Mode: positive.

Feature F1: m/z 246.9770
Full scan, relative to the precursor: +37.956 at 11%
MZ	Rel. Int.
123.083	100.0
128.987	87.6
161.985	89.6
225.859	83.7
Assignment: Reads as inorganic or metal-containing ion. (p = 0.65). Retention time: 11.0 min. Energy setting: 50.

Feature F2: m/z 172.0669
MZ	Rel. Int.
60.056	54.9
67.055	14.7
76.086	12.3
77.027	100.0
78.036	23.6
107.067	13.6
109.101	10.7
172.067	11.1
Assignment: Low-mass fragments fit 109.101 C8H13+. Formula: undetermined. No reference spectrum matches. Retention time: 9.6 min. Energy setting: 50.

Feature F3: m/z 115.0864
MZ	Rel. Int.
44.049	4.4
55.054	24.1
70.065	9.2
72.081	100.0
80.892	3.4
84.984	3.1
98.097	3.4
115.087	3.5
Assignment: C5H11N2O+; most likely C5H10N2O as [M+H]+. No structure assigned. (p = 0.89) The spectrum may be mixed. Retention time: 11.5 min. Energy setting: 50.
Assigned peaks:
115.087 C5H11N2O+ precursor
72.081 C4H10N+ loss of HNCO
70.065 C4H8N+ loss of CH3NO
55.054 C4H7+ loss of CH4N2O
44.049 C2H6N+ loss of C3H5NO

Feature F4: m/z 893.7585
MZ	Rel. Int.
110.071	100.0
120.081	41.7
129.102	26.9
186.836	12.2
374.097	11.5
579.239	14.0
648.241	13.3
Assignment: Low-mass fragments fit 129.102 C6H13N2O+, 120.081 C8H10N+, 110.071 C5H8N3+. Formula: undetermined. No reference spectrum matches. The spectrum may be mixed. Retention time: 12.8 min. Energy setting: 50.

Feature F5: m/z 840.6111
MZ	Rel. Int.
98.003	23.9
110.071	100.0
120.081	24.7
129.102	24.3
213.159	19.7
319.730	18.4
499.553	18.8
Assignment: Low-mass fragments fit 129.102 C6H13N2O+, 120.081 C8H10N+, 110.071 C5H8N3+. Formula: undetermined. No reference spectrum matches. Retention time: 12.3 min. Energy setting: 50.

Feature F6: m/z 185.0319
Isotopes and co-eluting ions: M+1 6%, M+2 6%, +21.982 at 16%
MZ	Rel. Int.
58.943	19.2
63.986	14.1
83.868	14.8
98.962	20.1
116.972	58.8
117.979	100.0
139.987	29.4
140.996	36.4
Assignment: The ion is C5H10KN2O3+. Another ion of the same compound would help confirm this. Much of the strong signal is not assigned to this ion. Retention time: 10.0 min. Energy setting: 50.

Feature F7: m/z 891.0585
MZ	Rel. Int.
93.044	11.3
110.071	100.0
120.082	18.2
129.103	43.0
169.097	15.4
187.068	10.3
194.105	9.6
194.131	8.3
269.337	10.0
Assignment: Low-mass fragments fit 169.097 C8H13N2O2+, 110.071 C5H8N3+, 93.044 C5H5N2+. Formula: undetermined. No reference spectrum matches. The spectrum may be mixed. Retention time: 11.7 min. Energy setting: 50.

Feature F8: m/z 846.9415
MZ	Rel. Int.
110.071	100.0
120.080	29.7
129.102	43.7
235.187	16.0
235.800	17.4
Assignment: Low-mass fragments fit 129.102 C6H13N2O+, 120.080 C8H10N+, 110.071 C5H8N3+. Formula: undetermined. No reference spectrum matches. The spectrum may be mixed. Retention time: 13.1 min. Energy setting: 50.

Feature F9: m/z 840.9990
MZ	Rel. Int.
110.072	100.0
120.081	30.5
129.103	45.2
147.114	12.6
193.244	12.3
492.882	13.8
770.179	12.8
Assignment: Low-mass fragments fit 129.103 C6H13N2O+, 120.081 C8H10N+, 110.072 C5H8N3+. Formula: undetermined. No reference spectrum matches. The spectrum may be mixed. Retention time: 11.8 min. Energy setting: 50.

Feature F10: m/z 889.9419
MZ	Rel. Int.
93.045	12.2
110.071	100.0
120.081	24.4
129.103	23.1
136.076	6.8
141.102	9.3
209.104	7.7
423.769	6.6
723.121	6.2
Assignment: Low-mass fragments fit 141.102 C7H13N2O+, 136.076 C8H10NO+, 129.103 C6H13N2O+, 120.081 C8H10N+, 110.071 C5H8N3+, 93.045 C5H5N2+. Formula: undetermined. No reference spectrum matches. Retention time: 13.1 min. Energy setting: 50.

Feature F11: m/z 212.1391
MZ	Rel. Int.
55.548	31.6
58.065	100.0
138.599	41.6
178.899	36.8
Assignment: The ion is C10H18N3O2+. A better scan would help confirm this. The spectrum may be mixed. Retention time: 10.3 min. Energy setting: 50.

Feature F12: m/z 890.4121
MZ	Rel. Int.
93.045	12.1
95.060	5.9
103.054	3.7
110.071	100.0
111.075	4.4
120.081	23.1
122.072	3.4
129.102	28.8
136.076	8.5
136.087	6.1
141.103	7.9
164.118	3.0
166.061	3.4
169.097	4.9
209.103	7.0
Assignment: Low-mass fragments fit 136.076 C8H10NO+, 129.102 C6H13N2O+, 120.081 C8H10N+, 110.071 C5H8N3+, 95.060 C5H7N2+, 93.045 C5H5N2+. Formula: undetermined. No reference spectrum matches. Retention time: 13.1 min. Energy setting: 50.

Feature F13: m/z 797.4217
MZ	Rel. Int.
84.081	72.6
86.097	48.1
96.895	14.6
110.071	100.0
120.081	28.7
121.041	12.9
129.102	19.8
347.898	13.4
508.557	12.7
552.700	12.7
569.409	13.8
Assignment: Low-mass fragments fit 129.102 C6H13N2O+, 120.081 C8H10N+, 110.071 C5H8N3+, 86.097 C5H12N+, 84.081 C5H10N+. Formula: undetermined. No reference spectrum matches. The spectrum may be mixed. Retention time: 12.3 min. Energy setting: 50.

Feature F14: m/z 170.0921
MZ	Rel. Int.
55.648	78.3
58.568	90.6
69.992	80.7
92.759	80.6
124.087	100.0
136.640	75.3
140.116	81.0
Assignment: C7H12N3O2+; most likely C7H11N3O2 as [M+H]+. No structure assigned. Much of the strong signal is not assigned to this ion. The spectrum may be mixed. Retention time: 10.5 min. Energy setting: 50.

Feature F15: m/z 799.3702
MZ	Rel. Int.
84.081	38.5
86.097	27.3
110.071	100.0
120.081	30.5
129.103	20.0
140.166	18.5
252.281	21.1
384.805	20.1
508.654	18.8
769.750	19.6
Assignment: Low-mass fragments fit 120.081 C8H10N+, 110.071 C5H8N3+, 86.097 C5H12N+, 84.081 C5H10N+. Formula: undetermined. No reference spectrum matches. The spectrum may be mixed. Retention time: 12.7 min. Energy setting: 50.

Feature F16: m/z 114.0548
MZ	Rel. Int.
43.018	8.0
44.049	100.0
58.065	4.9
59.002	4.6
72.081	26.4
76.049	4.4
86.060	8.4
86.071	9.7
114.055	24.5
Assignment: The ion is C5H8NO2+. (p = 1.00) The spectrum may be mixed. Retention time: 11.3 min. Energy setting: 50.
Candidates, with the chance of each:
N-acetylalanine, CC(=O)NC(C)C(=O)O as [M+H-H2O]+ (27%)
1-methylpyrrole-2,4-diol, Cn1cc(O)cc1O as [M+H]+ (4%)
not listed (69%)
Assigned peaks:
114.055 C5H8NO2+ precursor
86.060 C4H8NO+ loss of CO
58.065 C3H8N+ loss of C2O2
44.049 C2H6N+ loss of C3H2O2
43.018 C2H3O+ loss of C3H5NO

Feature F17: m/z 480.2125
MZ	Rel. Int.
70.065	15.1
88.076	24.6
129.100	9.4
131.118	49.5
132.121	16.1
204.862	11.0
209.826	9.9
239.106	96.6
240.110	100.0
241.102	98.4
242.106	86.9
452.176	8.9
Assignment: Low-mass fragments fit 131.118 C6H15N2O+, 88.076 C4H10NO+, 70.065 C4H8N+. Formula: undetermined. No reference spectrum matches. The spectrum may be mixed. Retention time: 9.8 min. Energy setting: 50.

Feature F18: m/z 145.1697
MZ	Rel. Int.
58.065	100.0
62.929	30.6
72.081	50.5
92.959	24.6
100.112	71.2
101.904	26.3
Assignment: C8H21N2+; most likely C8H20N2 as [M+H]+. No structure assigned. Likely class: Organonitrogen compounds. (p = 0.84) The spectrum may be mixed. Retention time: 10.2 min. Energy setting: 50.
Assigned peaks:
100.112 C6H14N+ loss of C2H7N
72.081 C4H10N+ loss of C4H11N
58.065 C3H8N+ loss of C5H13N

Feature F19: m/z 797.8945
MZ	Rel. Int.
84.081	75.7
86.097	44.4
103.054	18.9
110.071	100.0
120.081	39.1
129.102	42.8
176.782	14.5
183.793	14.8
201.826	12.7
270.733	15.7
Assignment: Low-mass fragments fit 129.102 C6H13N2O+, 120.081 C8H10N+, 110.071 C5H8N3+, 103.054 C8H7+, 86.097 C5H12N+, 84.081 C5H10N+. Formula: undetermined. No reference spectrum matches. Retention time: 13.1 min. Energy setting: 50.

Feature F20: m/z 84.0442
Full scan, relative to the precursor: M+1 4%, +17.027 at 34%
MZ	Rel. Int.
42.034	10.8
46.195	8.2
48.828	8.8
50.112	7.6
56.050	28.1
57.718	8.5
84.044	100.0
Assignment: The ion is C4H6NO+. Possibly formed in the source. (p = 0.95). Retention time: 10.1 min. Energy setting: 50.
Assigned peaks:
84.044 C4H6NO+ precursor
56.050 C3H6N+ loss of CO
42.034 C2H4N+ loss of C2H2O

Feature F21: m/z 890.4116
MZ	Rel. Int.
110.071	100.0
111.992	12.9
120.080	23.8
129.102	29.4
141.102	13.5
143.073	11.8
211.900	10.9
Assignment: Low-mass fragments fit 141.102 C7H13N2O+, 129.102 C6H13N2O+, 120.080 C8H10N+, 110.071 C5H8N3+. Formula: undetermined. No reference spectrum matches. Retention time: 11.7 min. Energy setting: 50.

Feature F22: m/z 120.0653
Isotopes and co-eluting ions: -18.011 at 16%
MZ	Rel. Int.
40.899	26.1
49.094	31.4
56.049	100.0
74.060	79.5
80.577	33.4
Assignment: C4H10NO3+; most likely C4H9NO3 as [M+H]+. No structure assigned. Likely class: Carboxylic acids and derivatives. (p = 0.95). Retention time: 9.4 min. Energy setting: 50.
Candidates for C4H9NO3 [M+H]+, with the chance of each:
threonine, CC(O)C(N)C(=O)O (16%)
2-(ethylamino)-2-hydroxyacetic acid, CCNC(O)C(=O)O (10%)
ethyl 2-amino-2-hydroxyacetate, CCOC(=O)C(N)O (8%)
2-amino-2-hydroxybutanoic acid, CCC(N)(O)C(=O)O (5%)
not listed (61%)
Assigned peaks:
74.060 C3H8NO+ loss of CH2O2
56.049 C3H6N+ loss of CH2O2 + H2O

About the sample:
Species: Homo sapiens (uninfected)
Acquired on: Thermo Orbitrap Exploris 240
Treatment: vehicle (DMSO)
Health: uninfected
Material: red blood cells
Time: 8 h
Sample: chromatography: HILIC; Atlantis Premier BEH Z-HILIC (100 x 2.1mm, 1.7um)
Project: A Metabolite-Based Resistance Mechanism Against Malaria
